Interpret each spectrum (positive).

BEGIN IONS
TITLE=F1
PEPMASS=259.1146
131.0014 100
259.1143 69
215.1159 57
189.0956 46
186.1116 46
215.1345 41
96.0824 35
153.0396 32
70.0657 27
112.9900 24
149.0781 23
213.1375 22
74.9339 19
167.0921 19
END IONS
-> No confident match or formula. Eluted at 3.6 min.

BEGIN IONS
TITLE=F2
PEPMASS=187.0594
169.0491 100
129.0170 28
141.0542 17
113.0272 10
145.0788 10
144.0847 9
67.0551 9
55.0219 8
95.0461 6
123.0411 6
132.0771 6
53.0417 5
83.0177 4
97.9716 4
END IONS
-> Tentative composition C8H11O5+. The call may need more than this one scan. Eluted at 3.5 min.
Possible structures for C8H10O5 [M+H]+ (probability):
  0.22 Endothall, O=C(O)C1C2CCC(O2)C1C(=O)O
  0.03 2-hydroxy-3-(2-methylidenecyclopropyl)butanedioic acid, C=C1CC1C(C(=O)O)C(O)C(=O)O
  0.75 something else
Peak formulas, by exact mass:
  67.0551 = C5H7+ loss of C3H4O5
  141.0542 = C7H9O3+ loss of CH2O2
  169.0491 = C8H9O4+ loss of H2O

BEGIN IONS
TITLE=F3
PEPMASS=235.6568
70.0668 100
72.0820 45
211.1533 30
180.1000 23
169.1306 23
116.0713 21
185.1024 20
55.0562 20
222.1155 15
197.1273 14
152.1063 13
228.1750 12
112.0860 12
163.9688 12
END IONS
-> Unknown. Eluted at 3.5 min.

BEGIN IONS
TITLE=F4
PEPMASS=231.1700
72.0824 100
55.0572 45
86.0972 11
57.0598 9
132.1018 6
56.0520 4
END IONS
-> Tentative composition C11H23N2O3+. The call may need more than this one scan. Some main peaks are unassigned, so the spectrum may be mixed. Eluted at 3.5 min.

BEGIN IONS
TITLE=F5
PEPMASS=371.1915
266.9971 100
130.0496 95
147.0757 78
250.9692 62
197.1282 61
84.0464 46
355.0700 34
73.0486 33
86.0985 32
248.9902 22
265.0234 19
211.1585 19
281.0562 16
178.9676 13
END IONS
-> C16H27N4O6+; most likely C16H26N4O6 as [M+H]+. No structure assigned. Some main peaks are unassigned, so the spectrum may be mixed. Eluted at 3.5 min.

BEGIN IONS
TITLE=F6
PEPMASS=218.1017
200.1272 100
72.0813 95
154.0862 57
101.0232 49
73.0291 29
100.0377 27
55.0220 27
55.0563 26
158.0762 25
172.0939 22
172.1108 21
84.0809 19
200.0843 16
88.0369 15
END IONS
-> C9H16NO5+; most likely C9H15NO5 as [M+H]+. No structure assigned. Eluted at 3.5 min.

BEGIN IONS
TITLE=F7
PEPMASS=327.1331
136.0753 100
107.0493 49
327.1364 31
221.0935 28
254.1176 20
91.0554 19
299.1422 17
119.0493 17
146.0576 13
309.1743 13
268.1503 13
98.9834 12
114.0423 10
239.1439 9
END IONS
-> [M+H]+ of C18H18N2O4; a weak lead is O=C1NC(Cc2ccc(O)cc2)C(=O)NC1Cc1ccc(O)cc1 or something close to it. Class: Carboxylic acids and derivatives. Eluted at 3.6 min.
Possible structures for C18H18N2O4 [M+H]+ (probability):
  0.42 O=C1NC(Cc2ccc(O)cc2)C(=O)NC1Cc1ccc(O)cc1
  0.58 something else
Peak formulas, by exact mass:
  91.0554 = C7H7+
  107.0493 = C7H7O+
  119.0493 = C8H7O+
  136.0753 = C8H10NO+ loss of C10H9NO3
  221.0935 = C11H13N2O3+ loss of C7H6O
  239.1439 = C17H19O+ loss of CN2O3
  254.1176 = C16H16NO2+ loss of C2H3NO2
  327.1364 = C18H19N2O4+ precursor

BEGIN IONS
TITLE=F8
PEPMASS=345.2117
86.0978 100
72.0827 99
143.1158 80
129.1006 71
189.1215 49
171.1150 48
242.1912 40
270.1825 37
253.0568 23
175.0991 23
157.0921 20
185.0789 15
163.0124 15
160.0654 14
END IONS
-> Tentative composition C15H29N4O5+. Eluted at 3.6 min.

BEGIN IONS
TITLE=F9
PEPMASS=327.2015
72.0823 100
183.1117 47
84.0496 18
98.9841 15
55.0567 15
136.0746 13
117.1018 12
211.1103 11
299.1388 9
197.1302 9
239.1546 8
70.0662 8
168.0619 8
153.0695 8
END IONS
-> Tentative composition C15H27N4O4+. Another ion of the same compound would help confirm this. Eluted at 3.6 min.

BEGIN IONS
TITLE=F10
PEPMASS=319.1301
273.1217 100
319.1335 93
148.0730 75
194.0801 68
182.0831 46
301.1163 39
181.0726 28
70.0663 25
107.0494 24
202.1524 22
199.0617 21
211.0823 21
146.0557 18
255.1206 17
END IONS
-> Small ions: 70.0663 C4H8N+. Possible markers: 70.0663 (proline immonium). Eluted at 3.5 min.

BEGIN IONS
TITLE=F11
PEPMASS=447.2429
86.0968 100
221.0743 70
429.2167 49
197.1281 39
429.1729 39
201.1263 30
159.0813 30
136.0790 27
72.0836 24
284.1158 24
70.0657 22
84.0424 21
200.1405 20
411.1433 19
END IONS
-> Small ions: 86.0968 C5H12N+, 70.0657 C4H8N+. Possible markers: 86.0968 (leucine or isoleucine immonium), 70.0657 (proline immonium). Eluted at 3.6 min.

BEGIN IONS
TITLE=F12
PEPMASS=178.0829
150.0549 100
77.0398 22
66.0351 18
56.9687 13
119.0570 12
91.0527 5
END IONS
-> The ion is C8H13NNaO2+. Another ion of the same compound would help confirm this. Some main peaks are unassigned, so the spectrum may be mixed. Eluted at 3.5 min.

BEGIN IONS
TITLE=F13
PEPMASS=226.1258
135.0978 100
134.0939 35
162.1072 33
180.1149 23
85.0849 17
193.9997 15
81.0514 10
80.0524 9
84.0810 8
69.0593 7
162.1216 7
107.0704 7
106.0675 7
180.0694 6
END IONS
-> Small ions: 84.0810 C5H10N+. Eluted at 3.6 min.

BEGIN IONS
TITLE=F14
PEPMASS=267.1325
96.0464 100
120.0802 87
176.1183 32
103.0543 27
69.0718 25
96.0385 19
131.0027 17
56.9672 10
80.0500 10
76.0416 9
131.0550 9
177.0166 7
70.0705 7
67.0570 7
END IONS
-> Small ions: 103.0543 C8H7+, 80.0500 C5H6N+. Eluted at 3.5 min.

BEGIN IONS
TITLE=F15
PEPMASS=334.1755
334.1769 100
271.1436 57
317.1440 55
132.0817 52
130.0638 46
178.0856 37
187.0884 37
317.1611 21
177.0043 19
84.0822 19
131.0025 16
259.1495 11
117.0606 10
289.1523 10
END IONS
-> The ion is C17H24N3O4+. This scan alone may not settle the call. Eluted at 3.5 min.

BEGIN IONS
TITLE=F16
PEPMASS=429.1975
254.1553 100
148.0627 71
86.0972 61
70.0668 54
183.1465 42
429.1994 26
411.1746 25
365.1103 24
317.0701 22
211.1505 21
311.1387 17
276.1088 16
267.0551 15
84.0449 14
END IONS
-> Small ions: 86.0972 C5H12N+, 84.0449 C4H6NO+. Possible markers: 86.0972 (leucine or isoleucine immonium). Eluted at 3.6 min.

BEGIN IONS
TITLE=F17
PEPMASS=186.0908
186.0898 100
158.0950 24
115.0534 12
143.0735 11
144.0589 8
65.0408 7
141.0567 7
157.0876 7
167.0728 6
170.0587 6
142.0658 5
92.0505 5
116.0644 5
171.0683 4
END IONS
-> Small ions: 142.0658 C10H8N+, 92.0505 C6H6N+. Eluted at 3.6 min.

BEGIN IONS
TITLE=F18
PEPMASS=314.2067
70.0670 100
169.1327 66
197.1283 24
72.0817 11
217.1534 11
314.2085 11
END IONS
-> Tentative composition C15H28N3O4+. The call may need more than this one scan. Eluted at 3.5 min.

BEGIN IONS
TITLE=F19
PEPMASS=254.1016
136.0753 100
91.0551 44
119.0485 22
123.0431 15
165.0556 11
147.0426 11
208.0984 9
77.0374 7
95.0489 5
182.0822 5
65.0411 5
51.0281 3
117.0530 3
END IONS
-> [M+H]+ of C12H15NO5; best candidate, uncertain: N-Lactoyl-tyrosine (N-Lac-Tyr), CC(O)C(=O)NC(Cc1ccc(O)cc1)C(=O)O. Class: Carboxylic acids and derivatives. Eluted at 3.6 min.
Possible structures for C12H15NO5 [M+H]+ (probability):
  0.65 N-Lactoyl-tyrosine (N-Lac-Tyr), CC(O)C(=O)NC(Cc1ccc(O)cc1)C(=O)O
  0.35 something else
Peak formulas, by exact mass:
  91.0551 = C7H7+ loss of C5H9NO5
  95.0489 = C6H7O+ loss of C6H9NO4
  119.0485 = C8H7O+ loss of C4H9NO4
  136.0753 = C8H10NO+ loss of C4H6O4
  165.0556 = C9H9O3+ loss of C3H7NO2
  182.0822 = C9H12NO3+ loss of C3H4O2
  208.0984 = C11H14NO3+ loss of CH2O2

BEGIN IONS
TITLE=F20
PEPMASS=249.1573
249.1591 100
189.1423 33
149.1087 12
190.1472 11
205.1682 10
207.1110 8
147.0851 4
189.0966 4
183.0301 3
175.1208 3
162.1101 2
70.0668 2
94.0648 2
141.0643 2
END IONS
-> Mass differences fit C3H6 to 207.1110, CO2 to 205.1682. Small ions: 94.0648 C6H8N+. Eluted at 3.5 min.

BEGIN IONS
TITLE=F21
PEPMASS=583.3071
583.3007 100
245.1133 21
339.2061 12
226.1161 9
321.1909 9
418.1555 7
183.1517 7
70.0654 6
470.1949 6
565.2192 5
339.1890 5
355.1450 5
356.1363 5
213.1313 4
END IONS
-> Small ions: 70.0654 C4H8N+. Possible markers: 70.0654 (proline immonium). Eluted at 3.5 min.

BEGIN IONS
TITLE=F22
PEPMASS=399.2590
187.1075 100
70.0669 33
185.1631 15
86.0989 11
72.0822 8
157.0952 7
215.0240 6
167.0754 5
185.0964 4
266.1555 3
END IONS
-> Tentative composition C19H35N4O5+. This scan alone may not settle the call. Eluted at 3.6 min.
Peak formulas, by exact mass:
  185.0964 = C13H13O+
  187.1075 = C8H15N2O3+

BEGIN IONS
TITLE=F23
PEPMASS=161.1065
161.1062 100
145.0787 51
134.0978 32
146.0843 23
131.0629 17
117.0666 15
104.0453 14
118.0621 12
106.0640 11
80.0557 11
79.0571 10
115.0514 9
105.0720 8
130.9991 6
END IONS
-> The ion is C10H13N2+. This scan alone may not settle the call. Eluted at 3.6 min.

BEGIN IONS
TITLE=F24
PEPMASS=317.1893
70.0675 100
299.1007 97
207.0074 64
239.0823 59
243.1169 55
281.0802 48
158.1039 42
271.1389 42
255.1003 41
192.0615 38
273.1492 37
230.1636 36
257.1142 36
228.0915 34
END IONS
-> No confident match or formula. Eluted at 3.6 min.

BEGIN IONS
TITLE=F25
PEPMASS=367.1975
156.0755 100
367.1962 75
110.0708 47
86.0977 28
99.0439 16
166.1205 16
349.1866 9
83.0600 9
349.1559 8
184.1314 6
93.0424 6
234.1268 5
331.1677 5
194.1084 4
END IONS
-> C17H27N4O5+; most likely C17H26N4O5 as [M+H]+. No structure assigned. Eluted at 3.6 min.

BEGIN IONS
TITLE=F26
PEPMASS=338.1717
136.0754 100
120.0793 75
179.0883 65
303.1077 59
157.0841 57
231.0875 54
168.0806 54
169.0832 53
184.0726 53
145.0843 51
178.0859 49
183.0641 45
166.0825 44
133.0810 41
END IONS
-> Not annotated. Eluted at 3.6 min.

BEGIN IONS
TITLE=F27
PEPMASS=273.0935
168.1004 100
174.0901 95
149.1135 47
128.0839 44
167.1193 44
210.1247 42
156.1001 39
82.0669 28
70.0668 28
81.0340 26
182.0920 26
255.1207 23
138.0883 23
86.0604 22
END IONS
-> Small ions: 167.1193 C9H15N2O+, 81.0340 C5H5O+. Eluted at 3.5 min.

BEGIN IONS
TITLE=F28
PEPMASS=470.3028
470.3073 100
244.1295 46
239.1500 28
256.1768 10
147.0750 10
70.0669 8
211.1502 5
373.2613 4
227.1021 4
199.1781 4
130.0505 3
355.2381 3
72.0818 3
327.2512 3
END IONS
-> Small ions: 130.0505 C5H8NO3+, 72.0818 C4H10N+. Eluted at 3.5 min.

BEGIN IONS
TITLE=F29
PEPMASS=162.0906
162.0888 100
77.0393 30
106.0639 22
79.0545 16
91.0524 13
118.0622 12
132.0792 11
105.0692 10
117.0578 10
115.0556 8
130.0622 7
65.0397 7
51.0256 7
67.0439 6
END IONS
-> Small ions: 79.0545 C6H7+, 77.0393 C6H5+, 65.0397 C5H5+. Eluted at 3.5 min.

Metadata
Source given for the study: vinegar
Instrument: Agilent 5977B,  TripleTOF5600
This injection: material: commercial vinegar
Data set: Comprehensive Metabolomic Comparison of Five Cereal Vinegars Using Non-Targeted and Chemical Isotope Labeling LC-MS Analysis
